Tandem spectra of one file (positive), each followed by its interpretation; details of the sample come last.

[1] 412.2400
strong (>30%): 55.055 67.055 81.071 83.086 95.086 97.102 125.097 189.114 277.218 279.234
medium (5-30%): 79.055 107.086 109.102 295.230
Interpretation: Likely formula C18H34O7S ([M+NH4]+, ion C18H38NO7S+). Observed at 5.1 min.
Assigned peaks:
m/z 55.055 C4H7+
m/z 67.055 C5H7+
m/z 79.055 C6H7+
m/z 81.071 C6H9+
m/z 83.086 C6H11+
m/z 95.086 C7H11+
m/z 97.102 C7H13+
m/z 107.086 C8H11+
m/z 109.102 C8H13+
m/z 125.097 C8H13O+
m/z 189.114 C9H17O4+
m/z 277.218 C15H33O2S+ (loss of C3H5NO5)

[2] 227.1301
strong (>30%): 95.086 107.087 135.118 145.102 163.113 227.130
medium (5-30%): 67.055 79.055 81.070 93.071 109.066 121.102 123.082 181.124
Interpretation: Likely formula C12H18O4 ([M+H]+, ion C12H19O4+). A better scan would help confirm this. Observed at 5.2 min.
Assigned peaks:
m/z 67.055 C5H7+ (loss of C7H12O4)
m/z 79.055 C6H7+ (loss of C6H12O4)
m/z 81.070 C6H9+ (loss of C6H10O4)
m/z 93.071 C7H9+ (loss of C5H10O4)
m/z 95.086 C7H11+ (loss of C5H8O4)
m/z 107.087 C8H11+ (loss of C4H8O4)
m/z 109.066 C7H9O+ (loss of C5H10O3)
m/z 121.102 C9H13+ (loss of C3H6O4)
m/z 123.082 C8H11O+ (loss of C4H8O3)
m/z 135.118 C10H15+ (loss of C2H4O4)
m/z 145.102 C11H13+ (loss of CH6O4)
m/z 163.113 C11H15O+ (loss of CH2O2 + H2O)
m/z 181.124 C11H17O2+ (loss of CH2O2)
m/z 227.130 C12H19O4+ (precursor)

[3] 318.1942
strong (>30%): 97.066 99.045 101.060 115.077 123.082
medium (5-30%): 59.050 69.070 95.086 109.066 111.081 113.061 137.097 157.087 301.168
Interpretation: Likely formula C15H24O6 ([M+NH4]+, ion C15H28NO6+). A better scan would help confirm this. Observed at 5.2 min.
Assigned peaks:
m/z 59.050 C3H7O+
m/z 69.070 C5H9+
m/z 95.086 C7H11+
m/z 97.066 C6H9O+
m/z 99.045 C5H7O2+
m/z 101.060 C5H9O2+
m/z 109.066 C7H9O+
m/z 111.081 C7H11O+
m/z 113.061 C6H9O2+
m/z 115.077 C6H11O2+
m/z 123.082 C8H11O+ (loss of C7H17NO5)
m/z 137.097 C9H13O+ (loss of C6H15NO5)
m/z 157.087 C8H13O3+ (loss of C7H15NO3)
m/z 301.168 C15H25O6+ (loss of NH3)

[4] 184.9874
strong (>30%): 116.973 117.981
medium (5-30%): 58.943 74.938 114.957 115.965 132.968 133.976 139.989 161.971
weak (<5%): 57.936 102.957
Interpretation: Reads as inorganic or metal-containing ion. Observed at 5.5 min.

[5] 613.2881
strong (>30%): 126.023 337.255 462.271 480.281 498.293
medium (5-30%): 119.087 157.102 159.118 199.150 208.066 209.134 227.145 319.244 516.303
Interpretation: [M+NH4]+ of C26H45NO10S2; a weak lead is 3-Sulfocholyltaurine, CC(CCC(=O)NCCS(=O)(=O)O)C1CCC2C3C(O)CC4CC(OS(=O)(=O)O)CCC4(C)C3CC(O)C12C or something close to it. Likely class: Steroids and steroid derivatives. Observed at 5.4 min.
Assigned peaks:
m/z 119.087 C9H11+
m/z 126.023 C2H8NO3S+
m/z 157.102 C12H13+
m/z 159.118 C12H15+
m/z 208.066 C7H14NO4S+
m/z 498.293 C23H48NO6S2+ (loss of C3HNO4)
m/z 516.303 C26H46NO7S+ (loss of H3NO3S)
Candidates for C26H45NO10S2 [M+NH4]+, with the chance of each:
3-Sulfocholyltaurine, CC(CCC(=O)NCCS(=O)(=O)O)C1CCC2C3C(O)CC4CC(OS(=O)(=O)O)CCC4(C)C3CC(O)C12C (0.26)
CC(CCC(=O)NCCS(=O)(=O)O)C1CCC2C3C(OS(=O)(=O)O)CC4CC(O)CCC4(C)C3CC(O)C12C (0.16)
none of these (0.58)

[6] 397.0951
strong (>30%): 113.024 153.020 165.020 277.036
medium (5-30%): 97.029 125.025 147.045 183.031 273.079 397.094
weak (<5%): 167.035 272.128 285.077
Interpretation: Likely formula C21H16O8 ([M+H]+, ion C21H17O8+). A better scan would help confirm this. Observed at 5.1 min.
Assigned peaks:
m/z 97.029 C5H5O2+
m/z 113.024 C5H5O3+
m/z 125.025 C6H5O3+
m/z 147.045 C9H7O2+
m/z 153.020 C7H5O4+
m/z 165.020 C8H5O4+
m/z 167.035 C8H7O4+
m/z 183.031 C8H7O5+
m/z 273.079 C15H13O5+ (loss of C6H4O3)
m/z 277.036 C13H9O7+ (loss of C8H8O)
m/z 285.077 C16H13O5+ (loss of C5H4O3)
m/z 397.094 C21H17O8+ (precursor)

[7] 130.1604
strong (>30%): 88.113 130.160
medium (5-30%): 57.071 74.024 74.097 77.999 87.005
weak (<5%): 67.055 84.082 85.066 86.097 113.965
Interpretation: Ion formula probably C8H20N+. A better scan would help confirm this. Observed at 5.3 min.
Assigned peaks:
m/z 57.071 C4H9+ (loss of C4H11N)
m/z 74.097 C4H12N+ (loss of C4H8)
m/z 86.097 C5H12N+ (loss of C3H8)
m/z 88.113 C5H14N+ (loss of C3H6)
m/z 130.160 C8H20N+ (precursor)

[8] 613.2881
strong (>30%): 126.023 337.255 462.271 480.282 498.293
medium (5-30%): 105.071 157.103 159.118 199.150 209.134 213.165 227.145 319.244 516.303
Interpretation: [M+NH4]+ of C26H45NO10S2; a weak lead is 3-Sulfocholyltaurine, CC(CCC(=O)NCCS(=O)(=O)O)C1CCC2C3C(O)CC4CC(OS(=O)(=O)O)CCC4(C)C3CC(O)C12C or something close to it. Likely class: Steroids and steroid derivatives. Observed at 5.1 min.
Assigned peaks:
m/z 105.071 C8H9+
m/z 126.023 C2H8NO3S+
m/z 157.103 C12H13+
m/z 159.118 C12H15+
m/z 498.293 C23H48NO6S2+ (loss of C3HNO4)
m/z 516.303 C26H46NO7S+ (loss of H3NO3S)
Candidates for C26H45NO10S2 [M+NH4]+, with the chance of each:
3-Sulfocholyltaurine, CC(CCC(=O)NCCS(=O)(=O)O)C1CCC2C3C(O)CC4CC(OS(=O)(=O)O)CCC4(C)C3CC(O)C12C (0.26)
CC(CCC(=O)NCCS(=O)(=O)O)C1CCC2C3C(OS(=O)(=O)O)CC4CC(O)CCC4(C)C3CC(O)C12C (0.16)
none of these (0.58)

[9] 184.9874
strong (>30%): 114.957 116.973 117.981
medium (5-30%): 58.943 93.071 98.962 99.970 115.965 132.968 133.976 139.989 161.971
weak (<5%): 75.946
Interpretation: Reads as inorganic or metal-containing ion. Observed at 5.4 min.

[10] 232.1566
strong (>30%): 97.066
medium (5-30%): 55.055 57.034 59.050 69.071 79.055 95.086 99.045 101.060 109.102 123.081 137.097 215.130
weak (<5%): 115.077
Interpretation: Ion formula probably C11H22NO4+. A better scan would help confirm this. Observed at 5.1 min.
Assigned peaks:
m/z 55.055 C4H7+ (loss of C7H15NO4)
m/z 57.034 C3H5O+ (loss of C8H17NO3)
m/z 59.050 C3H7O+ (loss of C8H15NO3)
m/z 69.071 C5H9+ (loss of C6H13NO4)
m/z 79.055 C6H7+ (loss of C5H15NO4)
m/z 95.086 C7H11+ (loss of C4H11NO4)
m/z 97.066 C6H9O+ (loss of C5H13NO3)
m/z 99.045 C5H7O2+ (loss of C6H15NO2)
m/z 101.060 C5H9O2+ (loss of C6H13NO2)
m/z 109.102 C8H13+ (loss of C3H9NO4)
m/z 115.077 C6H11O2+ (loss of C5H11NO2)
m/z 123.081 C8H11O+ (loss of C3H11NO3)
m/z 137.097 C9H13O+ (loss of C2H9NO3)
m/z 215.130 C11H19O4+ (loss of NH3)

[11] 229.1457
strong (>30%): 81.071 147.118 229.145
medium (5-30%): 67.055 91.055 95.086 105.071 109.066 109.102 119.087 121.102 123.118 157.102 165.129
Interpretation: A weak lead: FA 12:2;O2, C12H20O4, [M+H]+. A better scan would help confirm this. Observed at 5.4 min.
Assigned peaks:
m/z 67.055 C5H7+ (loss of C7H14O4)
m/z 81.071 C6H9+ (loss of C6H12O4)
m/z 91.055 C7H7+ (loss of C5H14O4)
m/z 95.086 C7H11+ (loss of C5H10O4)
m/z 105.071 C8H9+ (loss of C4H12O4)
m/z 109.066 C7H9O+ (loss of C5H12O3)
m/z 109.102 C8H13+ (loss of C4H8O4)
m/z 119.087 C9H11+ (loss of C3H10O4)
m/z 121.102 C9H13+ (loss of C3H8O4)
m/z 123.118 C9H15+ (loss of C3H6O4)
m/z 147.118 C11H15+ (loss of CH6O4)
m/z 157.102 C12H13+ (loss of H8O4)
m/z 165.129 C11H17O+ (loss of CH2O2 + H2O)
m/z 229.145 C12H21O4+ (precursor)

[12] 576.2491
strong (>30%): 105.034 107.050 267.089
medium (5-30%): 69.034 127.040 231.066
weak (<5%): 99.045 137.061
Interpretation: Ion formula probably C29H38NO11+. Observed at 5.2 min.
Assigned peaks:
m/z 69.034 C4H5O+
m/z 99.045 C5H7O2+
m/z 105.034 C7H5O+
m/z 107.050 C7H7O+
m/z 127.040 C6H7O3+
m/z 137.061 C8H9O2+
m/z 231.066 C13H11O4+
m/z 267.089 C13H15O6+

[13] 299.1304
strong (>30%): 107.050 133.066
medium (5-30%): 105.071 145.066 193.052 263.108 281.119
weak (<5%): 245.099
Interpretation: [M+H]+ of C18H18O4, probably Enterolactone, O=C1OCC(Cc2cccc(O)c2)C1Cc1cccc(O)c1. Likely class: Furanoid lignans. Observed at 5.5 min.
Assigned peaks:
m/z 105.071 C8H9+ (loss of C10H10O4)
m/z 107.050 C7H7O+ from *Cc1cccc(O)c1
m/z 133.066 C9H9O+ (loss of C9H10O3)
m/z 145.066 C10H9O+ (loss of C8H10O3)
m/z 193.052 C10H9O4+ (loss of C8H10)
m/z 245.099 C18H13O+ (loss of 3 H2O)
m/z 263.108 C18H15O2+ (loss of 2 H2O)
m/z 281.119 C18H17O3+ (loss of H2O)
Candidates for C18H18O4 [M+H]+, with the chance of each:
Enterolactone, O=C1OCC(Cc2cccc(O)c2)C1Cc1cccc(O)c1 (0.89)
none of these (0.11)

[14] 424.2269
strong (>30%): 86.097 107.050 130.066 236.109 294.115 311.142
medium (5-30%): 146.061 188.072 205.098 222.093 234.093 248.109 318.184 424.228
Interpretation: Likely formula C24H29N3O4 ([M+H]+, ion C24H30N3O4+). Likely class: Carboxylic acids and derivatives. A better scan would help confirm this. Observed at 5.1 min.
Assigned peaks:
m/z 86.097 C5H12N+
m/z 107.050 C7H7O+
m/z 130.066 C9H8N+
m/z 146.061 C9H8NO+
m/z 188.072 C11H10NO2+
m/z 205.098 C11H13N2O2+
m/z 222.093 C15H12NO+
m/z 234.093 C16H12NO+ (loss of C8H18N2O3)
m/z 236.109 C16H14NO+ (loss of C8H16N2O3)
m/z 248.109 C17H14NO+ (loss of C7H16N2O3)
m/z 294.115 C18H16NO3+ (loss of C6H14N2O)
m/z 424.228 C24H30N3O4+ (precursor)

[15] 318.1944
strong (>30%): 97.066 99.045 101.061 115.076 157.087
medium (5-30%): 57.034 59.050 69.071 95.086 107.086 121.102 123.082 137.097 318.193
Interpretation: Ion formula probably C15H28NO6+. A better scan would help confirm this. Observed at 5.2 min.
Assigned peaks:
m/z 57.034 C3H5O+
m/z 59.050 C3H7O+
m/z 69.071 C5H9+
m/z 95.086 C7H11+
m/z 97.066 C6H9O+
m/z 99.045 C5H7O2+
m/z 101.061 C5H9O2+
m/z 107.086 C8H11+
m/z 115.076 C6H11O2+
m/z 121.102 C9H13+ (loss of C6H15NO6)
m/z 123.082 C8H11O+ (loss of C7H17NO5)
m/z 137.097 C9H13O+ (loss of C6H15NO5)
m/z 157.087 C8H13O3+ (loss of C7H15NO3)
m/z 318.193 C15H28NO6+ (precursor)

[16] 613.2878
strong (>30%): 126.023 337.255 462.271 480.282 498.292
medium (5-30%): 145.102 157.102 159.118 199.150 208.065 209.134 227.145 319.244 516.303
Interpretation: [M+NH4]+ of C26H45NO10S2; a weak lead is 3-Sulfocholyltaurine, CC(CCC(=O)NCCS(=O)(=O)O)C1CCC2C3C(O)CC4CC(OS(=O)(=O)O)CCC4(C)C3CC(O)C12C or something close to it. Likely class: Steroids and steroid derivatives. Observed at 5.1 min.
Assigned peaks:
m/z 126.023 C2H8NO3S+
m/z 145.102 C11H13+
m/z 157.102 C12H13+
m/z 159.118 C12H15+
m/z 208.065 C7H14NO4S+
m/z 498.292 C23H48NO6S2+ (loss of C3HNO4)
m/z 516.303 C26H46NO7S+ (loss of H3NO3S)
Candidates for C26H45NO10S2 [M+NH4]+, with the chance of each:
3-Sulfocholyltaurine, CC(CCC(=O)NCCS(=O)(=O)O)C1CCC2C3C(O)CC4CC(OS(=O)(=O)O)CCC4(C)C3CC(O)C12C (0.26)
CC(CCC(=O)NCCS(=O)(=O)O)C1CCC2C3C(OS(=O)(=O)O)CC4CC(O)CCC4(C)C3CC(O)C12C (0.16)
none of these (0.58)

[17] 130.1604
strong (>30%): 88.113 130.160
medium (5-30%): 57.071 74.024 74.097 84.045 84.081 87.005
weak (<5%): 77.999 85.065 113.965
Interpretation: Ion formula probably C8H20N+. A better scan would help confirm this. Observed at 5.4 min.
Assigned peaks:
m/z 57.071 C4H9+ (loss of C4H11N)
m/z 74.097 C4H12N+ (loss of C4H8)
m/z 88.113 C5H14N+ (loss of C3H6)
m/z 130.160 C8H20N+ (precursor)

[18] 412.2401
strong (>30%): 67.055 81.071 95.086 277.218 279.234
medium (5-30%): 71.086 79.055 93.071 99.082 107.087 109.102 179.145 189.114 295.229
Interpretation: Ion formula probably C18H38NO7S+. A better scan would help confirm this. Observed at 5.2 min.
Assigned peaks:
m/z 67.055 C5H7+
m/z 71.086 C5H11+
m/z 79.055 C6H7+
m/z 81.071 C6H9+
m/z 93.071 C7H9+
m/z 95.086 C7H11+
m/z 99.082 C6H11O+
m/z 107.087 C8H11+
m/z 109.102 C8H13+
m/z 179.145 C12H19O+
m/z 189.114 C9H17O4+
m/z 277.218 C15H33O2S+ (loss of C3H5NO5)

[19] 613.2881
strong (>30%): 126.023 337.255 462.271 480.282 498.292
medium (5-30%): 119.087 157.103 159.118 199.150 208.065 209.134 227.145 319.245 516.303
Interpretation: [M+NH4]+ of C26H45NO10S2; a weak lead is 3-Sulfocholyltaurine, CC(CCC(=O)NCCS(=O)(=O)O)C1CCC2C3C(O)CC4CC(OS(=O)(=O)O)CCC4(C)C3CC(O)C12C or something close to it. Likely class: Steroids and steroid derivatives. Observed at 5.2 min.
Assigned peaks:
m/z 119.087 C9H11+
m/z 126.023 C2H8NO3S+
m/z 157.103 C12H13+
m/z 159.118 C12H15+
m/z 208.065 C7H14NO4S+
m/z 498.292 C23H48NO6S2+ (loss of C3HNO4)
m/z 516.303 C26H46NO7S+ (loss of H3NO3S)
Candidates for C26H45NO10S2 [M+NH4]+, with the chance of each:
3-Sulfocholyltaurine, CC(CCC(=O)NCCS(=O)(=O)O)C1CCC2C3C(O)CC4CC(OS(=O)(=O)O)CCC4(C)C3CC(O)C12C (0.26)
CC(CCC(=O)NCCS(=O)(=O)O)C1CCC2C3C(OS(=O)(=O)O)CC4CC(O)CCC4(C)C3CC(O)C12C (0.16)
none of these (0.58)

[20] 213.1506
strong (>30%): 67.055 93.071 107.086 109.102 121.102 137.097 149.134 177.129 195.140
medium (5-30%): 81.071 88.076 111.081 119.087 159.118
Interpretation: Ion formula probably C12H21O3+. A better scan would help confirm this. Observed at 5.5 min.
Assigned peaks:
m/z 67.055 C5H7+ (loss of C7H14O3)
m/z 81.071 C6H9+ (loss of C6H12O3)
m/z 93.071 C7H9+ (loss of C5H12O3)
m/z 107.086 C8H11+ (loss of C4H10O3)
m/z 109.102 C8H13+ (loss of C4H8O3)
m/z 111.081 C7H11O+ (loss of C5H10O2)
m/z 119.087 C9H11+ (loss of C3H10O3)
m/z 121.102 C9H13+ (loss of C3H8O3)
m/z 137.097 C9H13O+ (loss of C3H8O2)
m/z 149.134 C11H17+ (loss of CH2O2 + H2O)
m/z 159.118 C12H15+ (loss of 3 H2O)
m/z 177.129 C12H17O+ (loss of 2 H2O)
m/z 195.140 C12H19O2+ (loss of H2O)

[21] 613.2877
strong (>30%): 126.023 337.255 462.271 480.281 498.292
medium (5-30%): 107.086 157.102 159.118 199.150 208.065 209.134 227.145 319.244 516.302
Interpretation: [M+NH4]+ of C26H45NO10S2; a weak lead is 3-Sulfocholyltaurine, CC(CCC(=O)NCCS(=O)(=O)O)C1CCC2C3C(O)CC4CC(OS(=O)(=O)O)CCC4(C)C3CC(O)C12C or something close to it. Likely class: Steroids and steroid derivatives. Observed at 5.5 min.
Assigned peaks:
m/z 107.086 C8H11+
m/z 126.023 C2H8NO3S+
m/z 157.102 C12H13+
m/z 159.118 C12H15+
m/z 208.065 C7H14NO4S+
m/z 498.292 C23H48NO6S2+ (loss of C3HNO4)
m/z 516.302 C26H46NO7S+ (loss of H3NO3S)
Candidates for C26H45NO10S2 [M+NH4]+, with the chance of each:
3-Sulfocholyltaurine, CC(CCC(=O)NCCS(=O)(=O)O)C1CCC2C3C(O)CC4CC(OS(=O)(=O)O)CCC4(C)C3CC(O)C12C (0.26)
CC(CCC(=O)NCCS(=O)(=O)O)C1CCC2C3C(OS(=O)(=O)O)CC4CC(O)CCC4(C)C3CC(O)C12C (0.16)
none of these (0.58)

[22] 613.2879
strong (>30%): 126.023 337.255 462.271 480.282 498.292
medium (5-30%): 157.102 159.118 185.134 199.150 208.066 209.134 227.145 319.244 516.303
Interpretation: [M+NH4]+ of C26H45NO10S2; a weak lead is 3-Sulfocholyltaurine, CC(CCC(=O)NCCS(=O)(=O)O)C1CCC2C3C(O)CC4CC(OS(=O)(=O)O)CCC4(C)C3CC(O)C12C or something close to it. Likely class: Steroids and steroid derivatives. Observed at 5.3 min.
Assigned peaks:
m/z 126.023 C2H8NO3S+
m/z 157.102 C12H13+
m/z 159.118 C12H15+
m/z 208.066 C7H14NO4S+
m/z 498.292 C23H48NO6S2+ (loss of C3HNO4)
m/z 516.303 C26H46NO7S+ (loss of H3NO3S)
Candidates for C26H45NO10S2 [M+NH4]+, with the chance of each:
3-Sulfocholyltaurine, CC(CCC(=O)NCCS(=O)(=O)O)C1CCC2C3C(O)CC4CC(OS(=O)(=O)O)CCC4(C)C3CC(O)C12C (0.26)
CC(CCC(=O)NCCS(=O)(=O)O)C1CCC2C3C(OS(=O)(=O)O)CC4CC(O)CCC4(C)C3CC(O)C12C (0.16)
none of these (0.58)

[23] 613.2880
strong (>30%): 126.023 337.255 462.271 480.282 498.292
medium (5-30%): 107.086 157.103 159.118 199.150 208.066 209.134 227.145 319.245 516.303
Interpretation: [M+NH4]+ of C26H45NO10S2; a weak lead is 3-Sulfocholyltaurine, CC(CCC(=O)NCCS(=O)(=O)O)C1CCC2C3C(O)CC4CC(OS(=O)(=O)O)CCC4(C)C3CC(O)C12C or something close to it. Likely class: Steroids and steroid derivatives. Observed at 5.3 min.
Assigned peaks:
m/z 107.086 C8H11+
m/z 126.023 C2H8NO3S+
m/z 157.103 C12H13+
m/z 159.118 C12H15+
m/z 208.066 C7H14NO4S+
m/z 498.292 C23H48NO6S2+ (loss of C3HNO4)
m/z 516.303 C26H46NO7S+ (loss of H3NO3S)
Candidates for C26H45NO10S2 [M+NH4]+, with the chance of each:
3-Sulfocholyltaurine, CC(CCC(=O)NCCS(=O)(=O)O)C1CCC2C3C(O)CC4CC(OS(=O)(=O)O)CCC4(C)C3CC(O)C12C (0.26)
CC(CCC(=O)NCCS(=O)(=O)O)C1CCC2C3C(OS(=O)(=O)O)CC4CC(O)CCC4(C)C3CC(O)C12C (0.16)
none of these (0.58)

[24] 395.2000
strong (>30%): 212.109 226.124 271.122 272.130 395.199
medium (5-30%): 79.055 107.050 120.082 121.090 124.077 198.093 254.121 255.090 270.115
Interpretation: Ion formula probably C23H27N2O4+. A better scan would help confirm this. Observed at 5.1 min.
Assigned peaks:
m/z 79.055 C6H7+
m/z 107.050 C7H7O+
m/z 120.082 C8H10N+
m/z 124.077 C7H10NO+
m/z 198.093 C13H12NO+ (loss of C10H15NO3)
m/z 212.109 C14H14NO+ (loss of C9H13NO3)
m/z 226.124 C15H16NO+ (loss of C8H11NO3)
m/z 254.121 C16H16NO2+ (loss of C7H11NO2)
m/z 270.115 C16H16NO3+ (loss of C7H11NO)
m/z 272.130 C16H18NO3+ (loss of C7H9NO)
m/z 395.199 C23H27N2O4+ (precursor)

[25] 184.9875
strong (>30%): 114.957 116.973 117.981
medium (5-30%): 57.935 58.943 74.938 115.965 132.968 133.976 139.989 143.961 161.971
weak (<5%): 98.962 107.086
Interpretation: Reads as inorganic or metal-containing ion. Observed at 5.4 min.

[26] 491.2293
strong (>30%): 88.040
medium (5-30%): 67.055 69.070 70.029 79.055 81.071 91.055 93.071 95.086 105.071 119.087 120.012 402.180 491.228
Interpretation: Likely formula C22H38N2O6S2 ([M+H]+, ion C22H39N2O6S2+). Observed at 5.5 min.
Assigned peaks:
m/z 67.055 C5H7+
m/z 69.070 C5H9+
m/z 70.029 C3H4NO+
m/z 79.055 C6H7+
m/z 81.071 C6H9+
m/z 88.040 C3H6NO2+
m/z 91.055 C7H7+
m/z 93.071 C7H9+
m/z 95.086 C7H11+
m/z 105.071 C8H9+
m/z 119.087 C9H11+
m/z 120.012 C3H6NO2S+
m/z 402.180 C19H32NO4S2+ (loss of C3H7NO2)
m/z 491.228 C22H39N2O6S2+ (precursor)

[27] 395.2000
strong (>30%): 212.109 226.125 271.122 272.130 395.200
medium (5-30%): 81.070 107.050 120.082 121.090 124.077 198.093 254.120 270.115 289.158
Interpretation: Ion formula probably C23H27N2O4+. A better scan would help confirm this. Observed at 5.2 min.
Assigned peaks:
m/z 81.070 C6H9+
m/z 107.050 C7H7O+
m/z 120.082 C8H10N+
m/z 124.077 C7H10NO+
m/z 198.093 C13H12NO+ (loss of C10H15NO3)
m/z 212.109 C14H14NO+ (loss of C9H13NO3)
m/z 226.125 C15H16NO+ (loss of C8H11NO3)
m/z 254.120 C16H16NO2+ (loss of C7H11NO2)
m/z 270.115 C16H16NO3+ (loss of C7H11NO)
m/z 272.130 C16H18NO3+ (loss of C7H9NO)
m/z 395.200 C23H27N2O4+ (precursor)

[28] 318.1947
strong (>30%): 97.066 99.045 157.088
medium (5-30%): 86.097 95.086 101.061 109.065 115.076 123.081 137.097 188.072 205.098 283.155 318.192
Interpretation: Ion formula probably C15H28NO6+. A better scan would help confirm this. Observed at 5.1 min.
Assigned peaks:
m/z 95.086 C7H11+
m/z 97.066 C6H9O+
m/z 99.045 C5H7O2+
m/z 101.061 C5H9O2+
m/z 109.065 C7H9O+
m/z 115.076 C6H11O2+
m/z 123.081 C8H11O+ (loss of C7H17NO5)
m/z 137.097 C9H13O+ (loss of C6H15NO5)
m/z 157.088 C8H13O3+ (loss of C7H15NO3)
m/z 283.155 C15H23O5+ (loss of H2O + NH3)
m/z 318.192 C15H28NO6+ (precursor)

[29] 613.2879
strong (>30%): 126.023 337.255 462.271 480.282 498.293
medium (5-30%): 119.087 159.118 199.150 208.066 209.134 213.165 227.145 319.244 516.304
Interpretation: [M+NH4]+ of C26H45NO10S2; a weak lead is 3-Sulfocholyltaurine, CC(CCC(=O)NCCS(=O)(=O)O)C1CCC2C3C(O)CC4CC(OS(=O)(=O)O)CCC4(C)C3CC(O)C12C or something close to it. Likely class: Steroids and steroid derivatives. Observed at 5.4 min.
Assigned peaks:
m/z 119.087 C9H11+
m/z 126.023 C2H8NO3S+
m/z 159.118 C12H15+
m/z 208.066 C7H14NO4S+
m/z 498.293 C23H48NO6S2+ (loss of C3HNO4)
m/z 516.304 C26H46NO7S+ (loss of H3NO3S)
Candidates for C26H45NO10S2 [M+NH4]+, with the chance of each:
3-Sulfocholyltaurine, CC(CCC(=O)NCCS(=O)(=O)O)C1CCC2C3C(O)CC4CC(OS(=O)(=O)O)CCC4(C)C3CC(O)C12C (0.26)
CC(CCC(=O)NCCS(=O)(=O)O)C1CCC2C3C(OS(=O)(=O)O)CC4CC(O)CCC4(C)C3CC(O)C12C (0.16)
none of these (0.58)

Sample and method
Organism: Mus musculus
MS platform: Q Exactive
Study: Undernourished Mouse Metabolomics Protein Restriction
